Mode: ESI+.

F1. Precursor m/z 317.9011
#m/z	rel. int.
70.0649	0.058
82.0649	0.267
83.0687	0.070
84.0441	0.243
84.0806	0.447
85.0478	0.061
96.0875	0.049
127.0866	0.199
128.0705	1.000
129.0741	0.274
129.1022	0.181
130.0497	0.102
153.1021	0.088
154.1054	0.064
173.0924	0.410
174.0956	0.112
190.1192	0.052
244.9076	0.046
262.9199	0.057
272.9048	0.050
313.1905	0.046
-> Low-mass fragments fit 84.0806 C5H10N+, 84.0441 C4H6NO+, 82.0649 C5H8N+, 70.0649 C4H8N+. Commonly read as 84.0806 (lysine or pipecolate immonium), 84.0441 (glutamate or glutamine fragment), though other structures fit. Formula: undetermined. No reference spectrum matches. tR 43 s.

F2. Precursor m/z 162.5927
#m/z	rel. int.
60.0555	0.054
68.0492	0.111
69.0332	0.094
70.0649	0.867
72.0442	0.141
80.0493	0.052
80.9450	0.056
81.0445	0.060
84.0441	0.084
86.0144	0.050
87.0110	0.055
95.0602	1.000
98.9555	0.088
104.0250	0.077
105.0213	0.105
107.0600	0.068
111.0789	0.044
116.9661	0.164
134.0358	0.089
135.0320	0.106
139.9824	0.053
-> Formula: undetermined. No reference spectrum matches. tR 43 s.

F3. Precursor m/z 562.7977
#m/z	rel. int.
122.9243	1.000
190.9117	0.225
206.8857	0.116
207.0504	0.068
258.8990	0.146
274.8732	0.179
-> Reads as inorganic or metal-containing ion. tR 46 s.

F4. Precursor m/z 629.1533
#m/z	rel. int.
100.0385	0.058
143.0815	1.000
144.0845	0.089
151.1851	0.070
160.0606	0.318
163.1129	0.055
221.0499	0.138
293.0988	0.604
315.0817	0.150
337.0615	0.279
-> Low-mass fragments fit 160.0606 C6H10NO4+, 143.0815 C6H11N2O2+. Formula: undetermined. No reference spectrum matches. tR 49 s.

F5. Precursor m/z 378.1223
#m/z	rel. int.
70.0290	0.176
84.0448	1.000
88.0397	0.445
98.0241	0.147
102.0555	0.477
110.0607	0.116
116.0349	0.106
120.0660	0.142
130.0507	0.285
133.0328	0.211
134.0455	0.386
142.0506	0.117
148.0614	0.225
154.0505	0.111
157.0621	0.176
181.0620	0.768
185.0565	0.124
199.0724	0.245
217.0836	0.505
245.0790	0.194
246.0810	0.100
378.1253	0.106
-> Low-mass fragments fit 148.0614 C6H6N5+, 120.0660 C4H10NO3+, 102.0555 C4H8NO2+, 98.0241 C4H4NO2+, 88.0397 C3H6NO2+, 84.0448 C4H6NO+, 70.0290 C3H4NO+. Commonly read as 84.0448 (glutamate or glutamine fragment), though other structures fit. Formula: undetermined. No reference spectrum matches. tR 49 s.

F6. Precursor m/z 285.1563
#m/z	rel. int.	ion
56.0493	0.285	C3H6N+
68.0491	0.112	C4H6N+
70.0648	0.214	C4H8N+
74.0597	0.213	C3H8NO+
84.0441	0.142	C4H6NO+
84.0805	0.673	C5H10N+
85.0281	0.465	C4H5O2+
87.0437	0.421	C4H7O2+ (loss of C8H14N4O2)
97.0758	0.712	C5H9N2+ (loss of C7H12N2O4)
109.0758	0.149	C6H9N2+ (loss of C6H12N2O4)
110.0711	0.192	C5H8N3+ (loss of C7H13NO4)
125.0707	0.118	C6H9N2O+ (loss of C6H12N2O3)
126.0911	0.197	C7H12NO+ (loss of C5H9N3O3)
137.0708	0.180	C7H9N2O+ (loss of C5H12N2O3)
139.0865	0.093	C7H11N2O+ (loss of C5H10N2O3)
143.0815	0.430	C6H11N2O2+ (loss of C6H10N2O2)
151.0865	0.178	C8H11N2O+ (loss of C4H10N2O3)
155.0813	1.000	C7H11N2O2+ (loss of C5H10N2O2)
156.0653	0.106	C7H10NO3+ (loss of C5H11N3O)
180.1134	0.313	C9H14N3O+ (loss of C3H7NO3)
199.1077	0.094	C9H15N2O3+ (loss of C3H6N2O)
285.1547	0.255	precursor
-> Ion formula probably C12H21N4O4+. tR 51 s.
Candidates for C12H20N4O4 [M+H]+, with the chance of each: 1-(3,5,7-triacetyl-1,3,5,7-tetrazocan-1-yl)ethanone, CC(=O)N1CN(C(C)=O)CN(C(C)=O)CN(C(C)=O)C1, p=21%; other, p=79%

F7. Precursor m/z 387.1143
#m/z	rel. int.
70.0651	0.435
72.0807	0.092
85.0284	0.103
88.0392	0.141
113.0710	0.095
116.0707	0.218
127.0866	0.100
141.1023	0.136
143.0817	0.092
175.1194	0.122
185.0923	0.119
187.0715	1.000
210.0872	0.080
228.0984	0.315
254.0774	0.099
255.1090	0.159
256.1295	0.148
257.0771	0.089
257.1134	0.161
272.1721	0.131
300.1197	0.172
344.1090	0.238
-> Precursor loses HNCO to 344.1090. Low-mass fragments fit 143.0817 C6H11N2O2+, 141.1023 C7H13N2O+, 127.0866 C6H11N2O+, 116.0707 C5H10NO2+, 113.0710 C5H9N2O+, 88.0392 C3H6NO2+, 85.0284 C4H5O2+, 72.0807 C4H10N+, 70.0651 C4H8N+. Commonly read as 70.0651 (proline immonium), though other structures fit. Formula candidates: C16H24N2O5PS+ (score 0.14, explains 87%); C14H19N4O9+ (score 0.09, explains 96%). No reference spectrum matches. tR 51 s.

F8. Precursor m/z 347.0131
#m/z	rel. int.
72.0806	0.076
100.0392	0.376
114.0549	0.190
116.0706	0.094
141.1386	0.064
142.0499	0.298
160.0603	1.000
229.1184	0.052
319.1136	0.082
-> Low-mass fragments fit 142.0499 C6H8NO3+, 141.1386 C8H17N2+, 116.0706 C5H10NO2+, 114.0549 C5H8NO2+, 100.0392 C4H6NO2+, 72.0806 C4H10N+. Formula: undetermined. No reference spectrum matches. tR 56 s.

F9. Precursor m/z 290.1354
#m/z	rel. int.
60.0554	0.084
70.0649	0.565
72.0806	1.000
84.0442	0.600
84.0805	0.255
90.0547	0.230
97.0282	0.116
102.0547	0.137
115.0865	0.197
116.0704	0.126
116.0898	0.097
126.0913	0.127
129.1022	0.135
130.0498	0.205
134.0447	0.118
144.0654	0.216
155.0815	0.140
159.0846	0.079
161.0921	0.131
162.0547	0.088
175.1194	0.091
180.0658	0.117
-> Precursor loses C5H7NO3 to 161.0921. Low-mass fragments fit 161.0921 C6H13N2O3+, 155.0815 C7H11N2O2+, 144.0654 C6H10NO3+, 130.0498 C5H8NO3+, 129.1022 C6H13N2O+, 126.0913 C7H12NO+, 116.0704 C5H10NO2+, 115.0865 C5H11N2O+, 102.0547 C4H8NO2+, 97.0282 C5H5O2+, 90.0547 C3H8NO2+, 84.0805 C5H10N+, 84.0442 C4H6NO+, 72.0806 C4H10N+, 70.0649 C4H8N+. Commonly read as 84.0805 (lysine or pipecolate immonium), 84.0442 (glutamate or glutamine fragment), 70.0649 (proline immonium), though other structures fit. Formula candidates: C11H20N3O6+ (score 0.22, explains 93%). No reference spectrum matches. tR 65 s.

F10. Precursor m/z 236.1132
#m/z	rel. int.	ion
56.0493	0.524	C3H6N+ (loss of C6H12O6)
57.0334	0.081	C3H5O+ (loss of C6H13NO5)
68.0492	0.112	C4H6N+ (loss of C5H12O6)
70.0648	0.121	C4H8N+ (loss of C5H10O6)
74.0599	0.086	C3H8NO+ (loss of C6H10O5)
84.0806	0.090	C5H10N+ (loss of C4H8O6)
87.1159	0.048	C6H15+ (loss of C3H3NO6)
97.0003	0.055
98.0599	1.000	C5H8NO+ (loss of C4H10O5)
102.0550	0.125	C4H8NO2+ (loss of C5H10O4)
110.0716	0.053
120.0807	0.139	C8H10N+ (loss of CH8O6)
121.0842	0.243
126.0547	0.080	C6H8NO2+ (loss of C3H10O4)
127.9762	0.044
131.9715	0.073
144.0656	0.669	C6H10NO3+ (loss of C3H8O3)
-> Ion formula probably C9H18NO6+. tR 71 s.
Candidates for C9H17NO6 [M+H]+, with the chance of each: 2-amino-4,5,6-trihydroxy-3-(1-oxopropan-2-yloxy)hexanal, CC(C=O)OC(C(N)C=O)C(O)C(O)CO, p=16%; CCC(=O)NC1C(O)OC(CO)C(O)C1O, p=11%; other, p=73%

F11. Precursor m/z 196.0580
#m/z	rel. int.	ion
55.0178	0.099	C3H3O+ (loss of C4H8NNaO3)
55.0542	0.096	C4H7+ (loss of C3H4NNaO4)
70.0650	0.195	C4H8N+ (loss of C3H3NaO4)
71.0683	0.110
80.9450	0.130
83.0853	0.121	C6H11+ (loss of CNNaO4)
84.0442	0.406	C4H6NO+ (loss of C3H5NaO3)
85.0283	0.083	C4H5O2+ (loss of C3H6NNaO2)
87.0438	0.079	C4H7O2+ (loss of C3H4NNaO2)
94.0649	0.478	C6H8N+ (loss of CH3NaO4)
98.9552	0.163
110.0597	0.120	C6H8NO+ (loss of CH3NaO3)
114.1276	0.091
116.9661	0.152
122.0598	0.488	C7H8NO+ (loss of H3NaO3)
123.0681	0.112
125.0709	0.123
126.0746	0.219
142.9821	0.177
150.0551	0.354
168.0657	0.097
196.0584	1.000	precursor
-> Ion formula probably C7H11NNaO4+. Another ion of the same compound would help confirm this. tR 74 s.

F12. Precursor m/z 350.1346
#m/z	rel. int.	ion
69.0442	0.047	C3H5N2+
70.0650	0.062	C4H8N+
84.0440	0.066	C4H6NO+
84.0808	0.069	C5H10N+
85.9340	0.044
114.0419	0.048
120.0805	0.327	C8H10N+
128.0340	0.056	C5H6NO3+
130.0500	0.057	C5H8NO3+
134.0963	0.061	C9H12N+
185.0561	0.288	C7H9N2O4+ (loss of C9H11NO2)
205.0969	0.120	C11H13N2O2+ (loss of C5H7NO4)
217.0816	0.076	C8H13N2O5+ (loss of C8H7NO)
221.1284	0.160	C12H17N2O2+ (loss of C4H3NO4)
231.0617	1.000	C8H11N2O6+ (loss of C8H9N)
260.0365	0.040
283.8590	0.046
-> Ion formula probably C16H20N3O6+. tR 74 s.

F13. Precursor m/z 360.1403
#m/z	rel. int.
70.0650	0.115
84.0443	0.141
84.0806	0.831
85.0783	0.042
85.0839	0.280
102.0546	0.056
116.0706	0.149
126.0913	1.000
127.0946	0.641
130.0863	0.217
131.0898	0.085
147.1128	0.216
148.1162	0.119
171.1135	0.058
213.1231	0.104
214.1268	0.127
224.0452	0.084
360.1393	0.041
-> Low-mass fragments fit 147.1128 C6H15N2O2+, 130.0863 C6H12NO2+, 126.0913 C7H12NO+, 116.0706 C5H10NO2+, 102.0546 C4H8NO2+, 84.0806 C5H10N+, 84.0443 C4H6NO+, 70.0650 C4H8N+. Commonly read as 84.0806 (lysine or pipecolate immonium), though other structures fit. Formula: undetermined. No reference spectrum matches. tR 76 s.

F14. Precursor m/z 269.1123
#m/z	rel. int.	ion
60.0442	1.000	C2H6NO+
70.0647	0.057	C4H8N+ (loss of C8H9NO5)
87.0439	0.066	C4H7O2+ (loss of C8H10N2O3)
91.0540	0.047	C7H7+ (loss of C5H10N2O5)
110.0712	0.161
119.0491	0.162	C8H7O+ (loss of C4H10N2O4)
123.0441	0.175	C7H7O2+ (loss of C5H10N2O3)
124.0869	0.055
136.0757	0.815	C8H10NO+ (loss of C4H7NO4)
142.0478	0.082
147.0439	0.099	C9H7O2+ (loss of C3H10N2O3)
150.0523	0.067
156.0779	0.050
165.0548	0.438	C9H9O3+ (loss of C3H8N2O2)
165.1018	0.055	C9H13N2O+ (loss of C3H4O4)
168.0632	0.971
181.0956	0.068
182.0813	0.339	C9H12NO3+ (loss of C3H5NO2)
207.1108	0.240
223.1079	0.077	C11H15N2O3+ (loss of CH2O2)
251.0996	0.067
269.1116	0.270	precursor
-> [M+H]+ of C12H16N2O5; a weak lead is Ser-Tyr, NC(CO)C(=O)NC(Cc1ccc(O)cc1)C(=O)O or something close to it. tR 81 s.
Candidates for C12H16N2O5 [M+H]+, with the chance of each: Ser-Tyr, NC(CO)C(=O)NC(Cc1ccc(O)cc1)C(=O)O, p=10%; other, p=90%

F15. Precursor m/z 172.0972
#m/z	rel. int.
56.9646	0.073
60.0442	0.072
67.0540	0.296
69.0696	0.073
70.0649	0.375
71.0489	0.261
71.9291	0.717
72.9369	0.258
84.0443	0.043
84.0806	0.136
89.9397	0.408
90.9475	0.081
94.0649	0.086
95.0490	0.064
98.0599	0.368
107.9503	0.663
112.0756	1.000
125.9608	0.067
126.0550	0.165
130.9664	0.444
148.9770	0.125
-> Ion formula C8H14NO3+; adduct and structure open. Much of the strong signal is not assigned to this ion. tR 83 s.

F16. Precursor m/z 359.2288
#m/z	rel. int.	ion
70.0649	1.000	C4H8N+
71.0490	0.107	C4H7O+
84.0806	0.602	C5H10N+
112.0868	0.799	C5H10N3+
114.0547	0.093	C5H8NO2+
126.0912	0.500	C7H12NO+
129.1017	0.114	C6H13N2O+
132.1022	0.064	C6H14NO2+
140.0817	0.071	C6H10N3O+
141.1018	0.117	C7H13N2O+
155.0817	0.073	C7H11N2O2+
157.1087	0.098	C6H13N4O+
162.1016	0.068	C9H12N3+ (loss of C7H19NO5)
168.1132	0.091	C8H14N3O+ (loss of C8H17NO4)
180.1124	0.083	C9H14N3O+ (loss of C7H17NO4)
183.1245	0.293	C8H15N4O+ (loss of C8H16O4)
189.1235	0.161	C8H17N2O3+ (loss of C8H14N2O2)
222.9928	0.101
229.1296	0.160	C9H17N4O3+ (loss of C7H14O2)
246.1567	0.274
267.1456	0.304	C14H21NO4+•
299.0653	0.065
-> Likely formula C16H30N4O5 ([M+H]+, ion C16H31N4O5+). This scan alone may not settle the call. tR 85 s.

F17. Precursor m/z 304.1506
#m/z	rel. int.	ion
70.0650	0.109	C4H8N+
72.0807	0.245	C4H10N+
84.0442	0.239	C4H6NO+
84.0807	0.077	C5H10N+
86.0962	1.000	C5H12N+
96.0439	0.111	C5H6NO+
98.0602	0.069	C5H8NO+
102.0549	0.217	C4H8NO2+
110.0630	0.052
110.0713	0.169	C5H8N3+ (loss of C7H14O6)
111.0748	0.086
124.0394	0.097	C6H6NO2+ (loss of C6H16N2O4)
134.0451	0.094	C4H8NO4+ (loss of C8H14N2O2)
134.0970	0.117	C9H12N+ (loss of C3H10N2O6)
141.0658	0.247	C6H9N2O2+ (loss of C6H13NO4)
143.1178	0.058	C7H15N2O+ (loss of C5H7NO5)
159.0765	0.068	C6H11N2O3+ (loss of C6H11NO3)
280.8308	0.056
-> Likely formula C12H21N3O6 ([M+H]+, ion C12H22N3O6+). tR 86 s.
Candidates for C12H21N3O6 [M+H]+, with the chance of each: Ile-Gly-Asp, CCC(C)C(N)C(=O)NCC(=O)NC(CC(=O)O)C(=O)O, p=14%; Leu-Gly-Asp, CC(C)CC(N)C(=O)NCC(=O)NC(CC(=O)O)C(=O)O, p=7%; CCC(C)C(N)C(=O)NC(CC(C(=O)O)C(=O)O)C(N)=O (in silico), p=4%; Gly-Leu-Asp, CC(C)CC(NC(=O)CN)C(=O)NC(CC(=O)O)C(=O)O, p=4%; other, p=71%

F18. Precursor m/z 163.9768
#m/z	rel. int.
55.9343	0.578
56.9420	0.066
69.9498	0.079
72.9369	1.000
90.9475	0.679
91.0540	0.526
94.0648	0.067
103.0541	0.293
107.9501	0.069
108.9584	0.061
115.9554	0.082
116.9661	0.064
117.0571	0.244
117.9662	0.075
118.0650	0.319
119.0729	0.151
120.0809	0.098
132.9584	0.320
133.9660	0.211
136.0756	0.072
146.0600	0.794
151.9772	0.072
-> Reads as inorganic or metal-containing ion. tR 90 s.

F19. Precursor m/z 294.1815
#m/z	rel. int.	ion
84.0448	0.121	C4H6NO+
84.0811	1.000	C5H10N+
100.0398	0.099	C4H6NO2+ (loss of C11H18N2O)
101.0433	0.055
114.0558	0.041	C5H8NO2+ (loss of C10H16N2O)
120.0815	0.636	C8H10N+ (loss of C7H14N2O3)
129.1031	0.110	C6H13N2O+ (loss of C9H11NO2)
130.0507	0.294	C5H8NO3+ (loss of C10H16N2)
147.0774	0.182
160.0617	0.050
161.0650	0.072
197.0549	0.146
-> Likely formula C15H23N3O3 ([M+H]+, ion C15H24N3O3+). Class: Carboxylic acids and derivatives. This scan alone may not settle the call. tR 91 s.
Candidates for C15H23N3O3 [M+H]+, with the chance of each: phenylalanyllysine, NCCCCC(NC(=O)C(N)Cc1ccccc1)C(=O)O, p=35%; Lysylphenylalanine, NCCCCC(N)C(=O)NC(Cc1ccccc1)C(=O)O, p=22%; NC(CCCCNC(=O)C(N)Cc1ccccc1)C(=O)O, p=3%; other, p=40%

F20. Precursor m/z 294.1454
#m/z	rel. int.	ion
84.0442	0.175	C4H6NO+
84.0806	0.714	C5H10N+
100.0392	0.146	C4H6NO2+ (loss of C10H14N2O2)
101.0425	0.104
114.0549	0.049	C5H8NO2+ (loss of C9H12N2O2)
115.0581	0.043
120.0807	1.000	C8H10N+ (loss of C6H10N2O4)
129.1022	0.087	C6H13N2O+ (loss of C8H7NO3)
130.0498	0.492	C5H8NO3+ (loss of C9H12N2O)
134.0965	0.062	C9H12N+ (loss of C5H8N2O4)
142.0499	0.043	C6H8NO3+ (loss of C8H12N2O)
143.0533	0.058
147.0765	0.269	C5H11N2O3+ (loss of C9H9NO)
147.1127	0.041	C6H15N2O2+ (loss of C8H5NO2)
160.0604	0.089	C6H10NO4+ (loss of C8H10N2)
161.0639	0.121
197.0534	0.258
-> [M+H]+ of C14H19N3O4; probably Phe-Gln, NC(=O)CCC(NC(=O)C(N)Cc1ccccc1)C(=O)O or a near isomer. Class: Carboxylic acids and derivatives. tR 94 s.
Candidates for C14H19N3O4 [M+H]+, with the chance of each: Phe-Gln, NC(=O)CCC(NC(=O)C(N)Cc1ccccc1)C(=O)O, p=90%; other, p=10%

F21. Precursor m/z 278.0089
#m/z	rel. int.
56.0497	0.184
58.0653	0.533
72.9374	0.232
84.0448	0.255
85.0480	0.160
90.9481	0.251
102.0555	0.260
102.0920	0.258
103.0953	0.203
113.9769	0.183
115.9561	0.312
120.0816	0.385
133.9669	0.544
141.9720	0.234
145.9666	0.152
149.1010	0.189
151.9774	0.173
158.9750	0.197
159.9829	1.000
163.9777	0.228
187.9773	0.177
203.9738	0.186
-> Reads as inorganic or metal-containing ion. tR 95 s.

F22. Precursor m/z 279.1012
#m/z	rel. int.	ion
56.0492	1.000	C3H6N+
57.0525	0.048
61.0103	0.066	C2H5S+
63.0061	0.195
84.0439	0.853	C4H6NO+ (loss of C6H13NO4S)
85.0473	0.059
89.0216	0.059
102.0545	0.118	C4H8NO2+ (loss of C6H11NO3S)
104.0523	0.140	C4H10NS+ (loss of C6H9NO5)
106.0482	0.514
120.0804	0.054	C8H10N+ (loss of C2H9NO5S)
122.0595	0.063	C7H8NO+ (loss of C3H11NO4S)
130.0494	0.160	C5H8NO3+ (loss of C5H11NO2S)
133.0314	0.116	C5H9O2S+ (loss of C5H10N2O3)
134.0345	0.049
134.0960	0.629	C9H12N+ (loss of CH7NO5S)
135.0271	0.625	C8H7S+ (loss of C2H12N2O5)
150.0579	0.065	C5H12NO2S+ (loss of C5H7NO3)
152.0537	0.334	C8H10NS+ (loss of C2H9NO5)
168.0651	0.090	C8H10NO3+ (loss of C2H9NO2S)
-> [M+H]+ of C10H18N2O5S; probably gamma-Glutamylmethionine, CSCCC(NC(=O)CCC(N)C(=O)O)C(=O)O or a near isomer. Class: Carboxylic acids and derivatives. tR 104 s.
Candidates for C10H18N2O5S [M+H]+, with the chance of each: gamma-Glutamylmethionine, CSCCC(NC(=O)CCC(N)C(=O)O)C(=O)O, p=13%; other, p=87%

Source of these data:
Species: Amycolatopsis japonicum
Acquired on: Orbitrap ID-X
Preparation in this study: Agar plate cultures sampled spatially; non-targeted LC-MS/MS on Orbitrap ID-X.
Sample metadata: setting: agar plate
Title: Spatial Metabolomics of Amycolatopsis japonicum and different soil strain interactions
